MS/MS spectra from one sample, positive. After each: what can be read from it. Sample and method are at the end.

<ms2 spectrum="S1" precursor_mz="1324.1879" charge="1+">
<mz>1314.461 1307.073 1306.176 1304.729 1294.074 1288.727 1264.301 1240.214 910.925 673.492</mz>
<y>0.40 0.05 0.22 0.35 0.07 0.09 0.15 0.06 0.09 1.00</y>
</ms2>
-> The ion is C90H156NaO4+. Another ion of the same compound would help confirm this. Observed at 29.1 min.

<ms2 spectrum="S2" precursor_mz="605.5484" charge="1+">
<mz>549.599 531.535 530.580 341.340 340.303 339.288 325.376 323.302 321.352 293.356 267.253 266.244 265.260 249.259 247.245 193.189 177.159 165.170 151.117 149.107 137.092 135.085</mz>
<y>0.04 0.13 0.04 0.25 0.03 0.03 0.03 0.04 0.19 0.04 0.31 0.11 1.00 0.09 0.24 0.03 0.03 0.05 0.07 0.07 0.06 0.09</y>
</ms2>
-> Best ion formula, uncertain: C39H73O4+. Observed at 28.7 min.

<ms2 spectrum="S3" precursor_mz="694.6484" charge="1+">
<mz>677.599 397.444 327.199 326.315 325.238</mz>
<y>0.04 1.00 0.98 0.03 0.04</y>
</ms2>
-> Best ion formula, uncertain: C47H84NO2+. Observed at 29.0 min.

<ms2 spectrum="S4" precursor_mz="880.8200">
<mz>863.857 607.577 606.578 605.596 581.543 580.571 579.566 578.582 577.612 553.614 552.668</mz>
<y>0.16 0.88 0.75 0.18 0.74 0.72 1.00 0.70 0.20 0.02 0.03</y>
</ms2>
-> Best ion formula, uncertain: C55H108NO6+. The selected precursor is its M+2 isotope peak. Observed at 28.6 min.

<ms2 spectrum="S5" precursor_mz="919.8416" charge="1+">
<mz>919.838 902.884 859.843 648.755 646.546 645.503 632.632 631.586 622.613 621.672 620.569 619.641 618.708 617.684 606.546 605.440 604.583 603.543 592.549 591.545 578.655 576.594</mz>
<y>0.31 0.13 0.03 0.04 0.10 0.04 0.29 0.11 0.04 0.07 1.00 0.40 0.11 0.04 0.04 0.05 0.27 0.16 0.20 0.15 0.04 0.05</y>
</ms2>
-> The ion is C57H111N2O6+. Another ion of the same compound would help confirm this. Observed at 28.8 min.

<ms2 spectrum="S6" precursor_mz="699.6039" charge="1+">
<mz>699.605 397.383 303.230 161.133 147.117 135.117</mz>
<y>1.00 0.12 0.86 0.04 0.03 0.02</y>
<assignment>"C47H80NaO2+ (precursor)" "C29H49+" "C18H32NaO2+" "C12H17+" "" ""</assignment>
</ms2>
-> [M+Na]+ of C47H80O2; probably SE 29:1/18:2, CCCCCC=CCC=CCCCCCCCC(=O)OC1CCC2(C)C(=CCC3C2CCC2(C)C(C(C)CCC(CC)C(C)C)CCC32)C1 or a near isomer. Estimated probability 0.79. Observed at 28.9 min.
Ranked candidates for C47H80O2 [M+Na]+: 79% SE 29:1/18:2, CCCCCC=CCC=CCCCCCCCC(=O)OC1CCC2(C)C(=CCC3C2CCC2(C)C(C(C)CCC(CC)C(C)C)CCC32)C1 | 21% other

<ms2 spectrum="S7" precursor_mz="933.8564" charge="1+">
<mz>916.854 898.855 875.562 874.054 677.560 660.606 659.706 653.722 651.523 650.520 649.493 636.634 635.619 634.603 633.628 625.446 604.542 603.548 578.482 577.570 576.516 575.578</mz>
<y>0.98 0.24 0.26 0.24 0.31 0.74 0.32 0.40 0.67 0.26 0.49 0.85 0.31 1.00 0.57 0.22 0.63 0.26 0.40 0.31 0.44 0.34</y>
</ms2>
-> Best ion formula, uncertain: C58H113N2O6+. A better scan would help confirm this. Observed at 29.0 min.

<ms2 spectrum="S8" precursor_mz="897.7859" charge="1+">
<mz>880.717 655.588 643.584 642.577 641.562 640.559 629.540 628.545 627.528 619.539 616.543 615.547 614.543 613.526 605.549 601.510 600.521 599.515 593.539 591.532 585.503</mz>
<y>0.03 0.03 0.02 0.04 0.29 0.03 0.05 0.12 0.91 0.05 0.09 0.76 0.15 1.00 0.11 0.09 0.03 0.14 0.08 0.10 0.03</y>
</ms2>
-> Best ion formula, uncertain: C56H106NaO6+. A better scan would help confirm this. Observed at 29.0 min.

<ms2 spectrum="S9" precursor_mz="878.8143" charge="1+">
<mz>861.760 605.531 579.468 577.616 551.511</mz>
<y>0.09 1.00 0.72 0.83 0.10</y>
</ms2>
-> Best ion formula, uncertain: C55H108NO6+. Much of the strong signal is not assigned to this ion. Observed at 28.6 min.

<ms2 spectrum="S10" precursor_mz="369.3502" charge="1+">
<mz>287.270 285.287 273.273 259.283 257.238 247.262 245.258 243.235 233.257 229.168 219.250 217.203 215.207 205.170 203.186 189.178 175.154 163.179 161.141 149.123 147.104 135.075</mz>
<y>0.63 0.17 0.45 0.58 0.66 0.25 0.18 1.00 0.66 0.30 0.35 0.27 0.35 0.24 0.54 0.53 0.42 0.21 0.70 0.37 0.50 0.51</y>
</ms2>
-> Best ion formula, uncertain: C27H45+. A better scan would help confirm this. Much of the strong signal is not assigned to this ion. Observed at 29.1 min.

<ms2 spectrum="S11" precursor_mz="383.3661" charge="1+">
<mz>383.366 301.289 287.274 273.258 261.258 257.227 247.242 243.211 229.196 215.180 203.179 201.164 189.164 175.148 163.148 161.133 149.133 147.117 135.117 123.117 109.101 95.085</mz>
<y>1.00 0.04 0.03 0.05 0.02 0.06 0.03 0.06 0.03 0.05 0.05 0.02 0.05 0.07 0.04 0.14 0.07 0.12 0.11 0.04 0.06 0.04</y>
<assignment>"C28H47+ (precursor)" "C22H37+ loss of C6H10" "C21H35+ loss of C7H12" "C20H33+" "C19H33+" "C19H29+" "C18H31+" "C18H27+" "C17H25+" "C16H23+" "C15H23+" "C15H21+" "C14H21+" "C13H19+" "C12H19+" "C12H17+" "C11H17+" "C11H15+" "C10H15+" "C9H15+" "C8H13+" "C7H11+"</assignment>
</ms2>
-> The ion is C28H47+. Estimated probability 1.00. Observed at 28.7 min.
Ranked candidates: 30% Campesterol, CC(C)C(C)CCC(C)C1CCC2C3CC=C4CC(O)CCC4(C)C3CCC12C as [M+H-H2O]+ | 4% 6alpha-hydroxycampestanol, CC(C)C(C)CCC(C)C1CCC2C3CC(O)C4CC(O)CCC4(C)C3CCC12C as [M+H-2H2O]+ | 66% other

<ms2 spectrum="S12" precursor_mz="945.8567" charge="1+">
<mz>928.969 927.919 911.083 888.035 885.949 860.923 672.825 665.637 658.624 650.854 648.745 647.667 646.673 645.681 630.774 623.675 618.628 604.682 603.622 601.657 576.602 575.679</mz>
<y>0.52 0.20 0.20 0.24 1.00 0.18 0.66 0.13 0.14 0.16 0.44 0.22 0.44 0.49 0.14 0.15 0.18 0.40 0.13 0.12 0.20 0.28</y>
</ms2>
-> Best ion formula, uncertain: C59H113N2O6+. Another ion of the same compound would help confirm this. Observed at 28.8 min.

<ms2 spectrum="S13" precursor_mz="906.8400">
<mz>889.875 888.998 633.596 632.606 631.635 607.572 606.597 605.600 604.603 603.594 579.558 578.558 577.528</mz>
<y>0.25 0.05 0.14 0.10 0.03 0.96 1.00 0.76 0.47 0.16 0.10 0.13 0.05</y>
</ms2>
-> Best ion formula, uncertain: C57H110NO6+. The selected precursor is its M+2 isotope peak. Observed at 28.6 min.

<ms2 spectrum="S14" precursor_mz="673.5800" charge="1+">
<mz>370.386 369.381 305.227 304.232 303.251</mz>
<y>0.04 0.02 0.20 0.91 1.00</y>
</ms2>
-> Best ion formula, uncertain: C45H76NaO2+. The selected precursor is its M+2 isotope peak. Observed at 28.6 min.

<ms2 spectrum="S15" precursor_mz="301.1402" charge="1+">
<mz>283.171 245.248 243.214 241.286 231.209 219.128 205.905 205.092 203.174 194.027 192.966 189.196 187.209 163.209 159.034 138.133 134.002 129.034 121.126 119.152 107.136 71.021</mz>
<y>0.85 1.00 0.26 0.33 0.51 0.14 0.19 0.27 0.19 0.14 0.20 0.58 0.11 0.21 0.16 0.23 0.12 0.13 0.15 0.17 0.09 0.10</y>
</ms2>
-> Best ion formula, uncertain: C16H22NaO4+. A better scan would help confirm this. Much of the strong signal is not assigned to this ion. Observed at 29.0 min.

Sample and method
Organism: Homo sapiens
MS platform: LTQ Velos ETD
Study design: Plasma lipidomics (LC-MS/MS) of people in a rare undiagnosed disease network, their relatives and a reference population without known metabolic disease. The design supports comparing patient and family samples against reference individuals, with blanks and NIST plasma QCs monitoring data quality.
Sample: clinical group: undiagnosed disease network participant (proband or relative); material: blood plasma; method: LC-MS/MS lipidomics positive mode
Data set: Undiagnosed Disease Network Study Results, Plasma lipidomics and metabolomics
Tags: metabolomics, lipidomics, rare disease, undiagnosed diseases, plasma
